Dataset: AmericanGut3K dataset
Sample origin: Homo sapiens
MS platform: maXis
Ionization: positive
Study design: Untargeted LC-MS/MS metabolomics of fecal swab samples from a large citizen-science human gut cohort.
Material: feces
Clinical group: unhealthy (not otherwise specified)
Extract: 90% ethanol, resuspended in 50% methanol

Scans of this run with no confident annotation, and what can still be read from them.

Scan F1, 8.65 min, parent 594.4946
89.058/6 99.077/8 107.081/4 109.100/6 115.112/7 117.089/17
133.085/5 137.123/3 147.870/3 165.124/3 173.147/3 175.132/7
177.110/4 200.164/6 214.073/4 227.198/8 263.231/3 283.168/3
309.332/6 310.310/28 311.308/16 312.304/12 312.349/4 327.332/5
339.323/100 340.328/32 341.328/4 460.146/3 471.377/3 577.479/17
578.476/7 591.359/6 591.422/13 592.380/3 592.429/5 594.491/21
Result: Tentative composition C32H68NO8+. Another ion of the same compound would help confirm this. Much of the strong signal is not assigned to this ion.

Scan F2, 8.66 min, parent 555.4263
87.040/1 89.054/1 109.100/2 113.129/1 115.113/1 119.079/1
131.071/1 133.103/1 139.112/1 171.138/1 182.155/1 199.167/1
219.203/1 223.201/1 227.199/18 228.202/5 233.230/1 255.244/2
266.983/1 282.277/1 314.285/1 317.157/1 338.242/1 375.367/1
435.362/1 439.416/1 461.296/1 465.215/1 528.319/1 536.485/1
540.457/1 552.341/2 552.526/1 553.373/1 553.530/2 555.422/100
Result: Tentatively CCCCCCCCCCCC(=O)OCCOCCOCCOCCOCCOCCCCCCCC or a related isomer (C30H60O7, [M+Na]+). This scan alone may not settle the call.
Candidates for C30H60O7 [M+Na]+, with the chance of each: CCCCCCCCCCCC(=O)OCCOCCOCCOCCOCCOCCCCCCCC (54%) | other (46%)
Annotated peaks: m/z 555.422 precursor | m/z 435.362 C24H51O6+ | m/z 317.157 C13H26NaO7+ | m/z 227.199 C14H27O2+ | m/z 223.201 C13H28NaO+ | m/z 199.167 C12H23O2+ | m/z 171.138 C10H19O2+ | m/z 131.071 C6H11O3+ | m/z 109.100 C8H13+

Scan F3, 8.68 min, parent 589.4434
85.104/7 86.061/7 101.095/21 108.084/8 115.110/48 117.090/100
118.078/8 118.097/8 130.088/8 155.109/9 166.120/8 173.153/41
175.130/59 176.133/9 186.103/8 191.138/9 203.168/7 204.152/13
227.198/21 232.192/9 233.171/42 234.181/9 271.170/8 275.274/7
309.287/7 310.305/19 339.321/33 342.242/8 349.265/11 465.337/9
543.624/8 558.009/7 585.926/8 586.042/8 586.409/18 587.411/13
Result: Tentative composition C36H61O6+. This scan alone may not settle the call.
Annotated peaks: m/z 339.321 C22H43O2+ | m/z 275.274 C20H35+ | m/z 233.171 C12H25O4+ | m/z 227.198 C14H27O2+ | m/z 173.153 C10H21O2+ | m/z 117.090 C6H13O2+ | m/z 115.110 C7H15O+ | m/z 101.095 C6H13O+

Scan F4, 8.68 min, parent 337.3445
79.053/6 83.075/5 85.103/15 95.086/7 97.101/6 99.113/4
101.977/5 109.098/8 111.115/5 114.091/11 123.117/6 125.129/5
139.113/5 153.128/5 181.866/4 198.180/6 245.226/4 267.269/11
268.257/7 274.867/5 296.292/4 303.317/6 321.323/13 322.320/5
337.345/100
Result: Composition C23H45O+; not identified further. This scan alone may not settle the call.

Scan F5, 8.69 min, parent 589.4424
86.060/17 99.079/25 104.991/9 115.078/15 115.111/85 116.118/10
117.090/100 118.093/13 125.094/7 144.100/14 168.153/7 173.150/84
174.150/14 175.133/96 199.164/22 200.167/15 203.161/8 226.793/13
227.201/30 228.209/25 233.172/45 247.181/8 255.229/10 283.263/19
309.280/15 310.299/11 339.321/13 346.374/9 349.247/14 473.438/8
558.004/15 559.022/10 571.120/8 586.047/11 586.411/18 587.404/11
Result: Tentative composition C36H61O6+. This scan alone may not settle the call.
Annotated peaks: m/z 339.321 C22H43O2+ | m/z 283.263 C18H35O2+ | m/z 255.229 C16H31O2+ | m/z 233.172 C12H25O4+ | m/z 175.133 C9H19O3+ | m/z 117.090 C6H13O2+ | m/z 115.111 C7H15O+ | m/z 99.079 C6H11O+

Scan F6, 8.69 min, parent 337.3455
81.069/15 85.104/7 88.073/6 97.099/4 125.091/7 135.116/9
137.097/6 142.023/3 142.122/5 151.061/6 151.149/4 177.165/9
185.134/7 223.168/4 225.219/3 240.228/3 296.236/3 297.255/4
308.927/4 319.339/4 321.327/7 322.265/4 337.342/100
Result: Composition C23H45O+; not identified further. This scan alone may not settle the call.

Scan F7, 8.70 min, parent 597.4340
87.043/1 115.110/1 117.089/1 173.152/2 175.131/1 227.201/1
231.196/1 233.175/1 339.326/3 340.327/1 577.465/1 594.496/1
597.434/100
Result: Tentative composition C32H62NaO8+. Another ion of the same compound would help confirm this.
Annotated peaks: m/z 597.434 precursor | m/z 339.326 C22H43O2+ | m/z 233.175 C12H25O4+ | m/z 175.131 C9H19O3+ | m/z 173.152 C10H21O2+ | m/z 115.110 C7H15O+ | m/z 87.043 C4H7O2+

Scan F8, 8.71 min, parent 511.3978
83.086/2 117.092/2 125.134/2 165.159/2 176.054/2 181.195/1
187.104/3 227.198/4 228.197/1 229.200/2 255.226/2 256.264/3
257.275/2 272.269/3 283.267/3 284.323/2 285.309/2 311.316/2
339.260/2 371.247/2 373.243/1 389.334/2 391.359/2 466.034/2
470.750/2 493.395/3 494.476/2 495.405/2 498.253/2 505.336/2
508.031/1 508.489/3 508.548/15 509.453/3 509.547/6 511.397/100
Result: Tentative composition C28H56NaO6+. This scan alone may not settle the call.

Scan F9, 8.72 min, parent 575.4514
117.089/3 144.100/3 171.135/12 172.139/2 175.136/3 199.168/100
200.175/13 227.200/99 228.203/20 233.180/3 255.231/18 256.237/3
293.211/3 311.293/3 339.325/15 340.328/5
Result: Likely CCCCCCCCCCCC(=O)OCCOCCOCCOCCOCCOC(=O)CCCCCCCCC or a close isomer (C32H62O8, [M+H]+). Class: Glycerolipids.
Candidates for C32H62O8 [M+H]+, with the chance of each: CCCCCCCCCCCC(=O)OCCOCCOCCOCCOCCOC(=O)CCCCCCCCC (70%) | other (30%)
Annotated peaks: m/z 339.325 C22H43O2+ | m/z 255.231 C16H31O2+ | m/z 227.200 C14H27O2+ | m/z 199.168 C12H23O2+

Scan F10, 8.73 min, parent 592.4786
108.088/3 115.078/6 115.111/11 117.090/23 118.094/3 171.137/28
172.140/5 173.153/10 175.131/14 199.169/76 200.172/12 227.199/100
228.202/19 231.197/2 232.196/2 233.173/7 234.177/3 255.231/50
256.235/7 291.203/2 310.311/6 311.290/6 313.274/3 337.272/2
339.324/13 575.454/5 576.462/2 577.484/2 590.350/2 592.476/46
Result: Tentative composition C32H66NO8+. Another ion of the same compound would help confirm this.
Annotated peaks: m/z 592.476 precursor | m/z 339.324 C22H43O2+ | m/z 311.290 C20H39O2+ | m/z 255.231 C16H31O2+ | m/z 233.173 C12H25O4+ | m/z 227.199 C14H27O2+ | m/z 199.169 C12H23O2+ | m/z 175.131 C9H19O3+ | m/z 173.153 C10H21O2+ | m/z 171.137 C10H19O2+ | m/z 117.090 C6H13O2+ | m/z 115.111 C7H15O+

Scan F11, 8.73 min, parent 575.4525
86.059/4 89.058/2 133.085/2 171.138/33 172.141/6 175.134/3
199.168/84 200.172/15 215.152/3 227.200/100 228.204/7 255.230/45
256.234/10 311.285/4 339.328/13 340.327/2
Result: Tentative composition C32H63O8+.
Candidates for C32H62O8 [M+H]+, with the chance of each: CCCCCCCCCCCCCC(=O)OCCOCCOCCOCCOCCOC(=O)CCCCCCC (in silico) (16%) | other (84%)
Annotated peaks: m/z 255.230 C16H31O2+ | m/z 227.200 C14H27O2+ | m/z 199.168 C12H23O2+ | m/z 171.138 C10H19O2+

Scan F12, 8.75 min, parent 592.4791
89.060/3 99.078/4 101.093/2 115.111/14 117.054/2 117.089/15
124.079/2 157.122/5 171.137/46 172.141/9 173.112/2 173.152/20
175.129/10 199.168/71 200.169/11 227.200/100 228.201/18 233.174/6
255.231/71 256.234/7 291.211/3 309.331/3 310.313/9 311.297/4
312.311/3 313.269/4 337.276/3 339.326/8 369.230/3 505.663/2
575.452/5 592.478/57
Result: Tentative composition C32H66NO8+. Another ion of the same compound would help confirm this.
Annotated peaks: m/z 592.478 precursor | m/z 575.452 C32H63O8+ (loss of NH3) | m/z 339.326 C22H43O2+ | m/z 255.231 C16H31O2+ | m/z 233.174 C12H25O4+ | m/z 227.200 C14H27O2+ | m/z 199.168 C12H23O2+ | m/z 173.152 C10H21O2+ | m/z 171.137 C10H19O2+ | m/z 157.122 C9H17O2+ | m/z 117.089 C6H13O2+ | m/z 115.111 C7H15O+

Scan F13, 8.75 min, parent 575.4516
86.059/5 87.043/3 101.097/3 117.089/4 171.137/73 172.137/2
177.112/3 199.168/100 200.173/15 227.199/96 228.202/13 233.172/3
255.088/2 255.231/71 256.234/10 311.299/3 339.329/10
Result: Tentative composition C32H63O8+.
Candidates for C32H62O8 [M+H]+, with the chance of each: CCCCCCCCCCCCCC(=O)OCCOCCOCCOCCOCCOC(=O)CCCCCCC (in silico) (16%) | other (84%)
Annotated peaks: m/z 255.231 C16H31O2+ | m/z 227.199 C14H27O2+ | m/z 199.168 C12H23O2+ | m/z 171.137 C10H19O2+

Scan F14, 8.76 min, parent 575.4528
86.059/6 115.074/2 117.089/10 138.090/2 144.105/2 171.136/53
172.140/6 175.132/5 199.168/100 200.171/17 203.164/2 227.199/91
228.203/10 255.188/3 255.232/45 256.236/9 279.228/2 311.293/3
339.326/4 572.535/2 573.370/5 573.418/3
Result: Tentative composition C32H63O8+.
Candidates for C32H62O8 [M+H]+, with the chance of each: CCCCCCCCCCCCCC(=O)OCCOCCOCCOCCOCCOC(=O)CCCCCCC (in silico) (16%) | other (84%)
Annotated peaks: m/z 339.326 C22H43O2+ | m/z 255.232 C16H31O2+ | m/z 227.199 C14H27O2+ | m/z 199.168 C12H23O2+ | m/z 175.132 C9H19O3+ | m/z 171.136 C10H19O2+ | m/z 117.089 C6H13O2+

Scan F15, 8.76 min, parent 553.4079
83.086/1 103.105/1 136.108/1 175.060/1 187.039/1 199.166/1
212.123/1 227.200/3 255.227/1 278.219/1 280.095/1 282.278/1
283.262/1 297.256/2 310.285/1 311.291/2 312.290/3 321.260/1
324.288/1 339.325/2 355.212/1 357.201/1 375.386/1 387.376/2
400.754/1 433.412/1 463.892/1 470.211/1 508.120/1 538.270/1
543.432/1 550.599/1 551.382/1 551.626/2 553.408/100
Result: Tentative composition C30H58NaO7+. Another ion of the same compound would help confirm this.

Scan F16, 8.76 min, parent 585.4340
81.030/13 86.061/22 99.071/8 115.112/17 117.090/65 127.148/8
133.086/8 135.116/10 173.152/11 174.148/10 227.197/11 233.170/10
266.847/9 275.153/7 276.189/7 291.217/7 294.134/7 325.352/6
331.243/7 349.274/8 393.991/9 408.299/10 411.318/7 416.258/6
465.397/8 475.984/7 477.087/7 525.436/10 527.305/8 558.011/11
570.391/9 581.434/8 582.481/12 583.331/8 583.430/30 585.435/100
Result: Fragments with one fitting formula: 135.116 C10H15+, 127.148 C9H19+.
